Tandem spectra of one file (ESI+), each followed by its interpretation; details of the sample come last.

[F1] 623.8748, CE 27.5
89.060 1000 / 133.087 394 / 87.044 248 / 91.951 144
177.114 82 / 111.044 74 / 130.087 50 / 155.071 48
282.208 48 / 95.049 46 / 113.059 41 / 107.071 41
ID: Fragments with one fitting formula: 89.060 C4H9O2+, 87.044 C4H7O2+. Elutes at 1.2 min.

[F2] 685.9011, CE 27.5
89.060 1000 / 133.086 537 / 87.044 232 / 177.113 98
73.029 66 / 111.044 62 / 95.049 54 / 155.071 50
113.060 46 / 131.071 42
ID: Fragments with one fitting formula: 89.060 C4H9O2+, 87.044 C4H7O2+, 73.029 C3H5O2+. The spectrum may be mixed. Elutes at 1.2 min.

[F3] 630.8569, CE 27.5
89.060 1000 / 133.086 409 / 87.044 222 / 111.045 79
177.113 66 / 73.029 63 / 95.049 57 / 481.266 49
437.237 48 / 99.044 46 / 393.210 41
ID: Fragments with one fitting formula: 89.060 C4H9O2+, 87.044 C4H7O2+, 73.029 C3H5O2+. The spectrum may be mixed. Elutes at 1.3 min.

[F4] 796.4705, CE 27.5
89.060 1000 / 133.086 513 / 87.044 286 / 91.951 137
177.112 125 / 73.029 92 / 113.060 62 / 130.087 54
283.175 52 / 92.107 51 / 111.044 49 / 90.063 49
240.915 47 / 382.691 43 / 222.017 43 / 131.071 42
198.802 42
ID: Fragments with one fitting formula: 89.060 C4H9O2+, 87.044 C4H7O2+, 73.029 C3H5O2+. The spectrum may be mixed. Elutes at 1.5 min.

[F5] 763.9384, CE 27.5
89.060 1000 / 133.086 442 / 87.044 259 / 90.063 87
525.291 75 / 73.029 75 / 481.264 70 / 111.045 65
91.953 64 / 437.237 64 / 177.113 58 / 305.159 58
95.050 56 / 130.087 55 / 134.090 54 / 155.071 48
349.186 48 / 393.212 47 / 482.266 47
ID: Fragments with one fitting formula: 89.060 C4H9O2+, 87.044 C4H7O2+, 73.029 C3H5O2+. Elutes at 1.3 min.

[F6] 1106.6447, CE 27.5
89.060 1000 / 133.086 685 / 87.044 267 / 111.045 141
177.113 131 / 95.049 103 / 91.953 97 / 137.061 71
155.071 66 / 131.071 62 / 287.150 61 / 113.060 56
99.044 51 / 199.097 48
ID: Fragments with one fitting formula: 89.060 C4H9O2+, 87.044 C4H7O2+. Elutes at 1.2 min.

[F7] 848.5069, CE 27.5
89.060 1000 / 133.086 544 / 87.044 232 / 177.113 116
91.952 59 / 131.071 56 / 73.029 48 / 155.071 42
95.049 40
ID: Fragments with one fitting formula: 89.060 C4H9O2+, 87.044 C4H7O2+. Elutes at 1.4 min.

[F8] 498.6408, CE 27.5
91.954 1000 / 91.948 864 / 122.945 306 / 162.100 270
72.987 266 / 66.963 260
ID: Likely inorganic or metal-containing ion. The spectrum may be mixed. Elutes at 1.5 min.

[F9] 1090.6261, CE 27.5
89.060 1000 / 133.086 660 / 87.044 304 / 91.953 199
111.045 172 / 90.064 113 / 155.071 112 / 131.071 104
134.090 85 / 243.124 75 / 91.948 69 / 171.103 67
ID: Fragments with one fitting formula: 89.060 C4H9O2+, 87.044 C4H7O2+. Elutes at 1.3 min.

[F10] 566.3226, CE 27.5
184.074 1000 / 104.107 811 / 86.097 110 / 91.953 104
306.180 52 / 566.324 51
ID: Tentatively the lipid LPC 22:7 (C30H48NO7P, [M+H]+). Elutes at 2.2 min.
Annotated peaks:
- 86.097 = C5H12N+
- 104.107 = C5H14NO+
- 184.074 = C5H15NO4P+
- 566.324 = C30H49NO7P+ precursor

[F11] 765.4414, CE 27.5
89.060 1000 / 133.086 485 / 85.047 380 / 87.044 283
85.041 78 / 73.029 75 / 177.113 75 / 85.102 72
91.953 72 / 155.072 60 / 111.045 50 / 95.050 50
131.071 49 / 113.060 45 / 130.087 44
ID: Fragments with one fitting formula: 89.060 C4H9O2+, 87.044 C4H7O2+, 85.102 C6H13+, 85.041 C3H5N2O+, 73.029 C3H5O2+. The spectrum may be mixed. Elutes at 1.2 min.

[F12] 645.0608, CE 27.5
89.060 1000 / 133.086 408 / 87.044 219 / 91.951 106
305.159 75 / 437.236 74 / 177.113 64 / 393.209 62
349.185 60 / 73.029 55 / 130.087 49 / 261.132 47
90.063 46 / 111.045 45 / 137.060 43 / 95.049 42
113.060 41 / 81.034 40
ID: Fragments with one fitting formula: 89.060 C4H9O2+, 87.044 C4H7O2+, 73.029 C3H5O2+. Elutes at 1.3 min.

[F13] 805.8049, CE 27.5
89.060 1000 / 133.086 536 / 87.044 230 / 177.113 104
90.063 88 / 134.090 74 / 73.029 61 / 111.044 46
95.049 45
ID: Fragments with one fitting formula: 89.060 C4H9O2+, 87.044 C4H7O2+, 73.029 C3H5O2+. Elutes at 1.2 min.

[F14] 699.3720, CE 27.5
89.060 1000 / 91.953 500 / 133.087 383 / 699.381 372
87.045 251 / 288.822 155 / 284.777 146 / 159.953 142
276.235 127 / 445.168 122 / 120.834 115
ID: Likely multiply charged ion. Another ion of the same compound would help confirm this. Elutes at 1.5 min.

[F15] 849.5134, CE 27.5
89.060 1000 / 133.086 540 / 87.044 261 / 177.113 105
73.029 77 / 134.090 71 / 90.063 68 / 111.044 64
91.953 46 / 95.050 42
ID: Fragments with one fitting formula: 89.060 C4H9O2+, 87.044 C4H7O2+, 73.029 C3H5O2+. Elutes at 1.3 min.

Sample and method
Acquired on: Thermo Q Exactive Orbitrap
Sample: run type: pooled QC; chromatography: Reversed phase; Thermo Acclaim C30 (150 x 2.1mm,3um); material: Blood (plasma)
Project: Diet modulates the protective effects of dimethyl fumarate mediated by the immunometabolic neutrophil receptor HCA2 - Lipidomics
